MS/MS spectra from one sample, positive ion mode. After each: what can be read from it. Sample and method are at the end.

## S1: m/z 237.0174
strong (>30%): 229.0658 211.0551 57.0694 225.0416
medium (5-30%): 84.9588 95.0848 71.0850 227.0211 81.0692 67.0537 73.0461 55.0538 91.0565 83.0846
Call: Small ions: 67.0537 C5H7+, 57.0694 C4H9+, 55.0538 C4H7+. No formula scored well. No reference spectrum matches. Retention time: 4.2 min.

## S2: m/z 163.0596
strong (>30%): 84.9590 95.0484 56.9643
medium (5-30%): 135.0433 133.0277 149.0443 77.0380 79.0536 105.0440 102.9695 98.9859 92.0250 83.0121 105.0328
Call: Tentative composition C6H11O5+. Much of the strong signal is not assigned to this ion. Retention time: 4.2 min.

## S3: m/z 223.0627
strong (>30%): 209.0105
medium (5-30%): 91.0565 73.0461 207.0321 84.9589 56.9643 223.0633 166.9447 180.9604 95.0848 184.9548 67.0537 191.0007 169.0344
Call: Small ions: 95.0848 C7H11+, 67.0537 C5H7+. No formula scored well. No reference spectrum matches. Retention time: 4.2 min.

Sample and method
Source: Homo sapiens
Mass spectrometer: Orbitrap Fusion Lumos
Preparation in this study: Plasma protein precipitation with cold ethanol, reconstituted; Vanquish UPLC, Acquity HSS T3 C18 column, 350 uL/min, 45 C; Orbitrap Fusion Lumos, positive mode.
Method: C18 HSS T3, positive mode
Extract: cold ethanol protein precipitation
Group: suite 1 material B
Material: plasma (NIST RM 8231 suite)
Project: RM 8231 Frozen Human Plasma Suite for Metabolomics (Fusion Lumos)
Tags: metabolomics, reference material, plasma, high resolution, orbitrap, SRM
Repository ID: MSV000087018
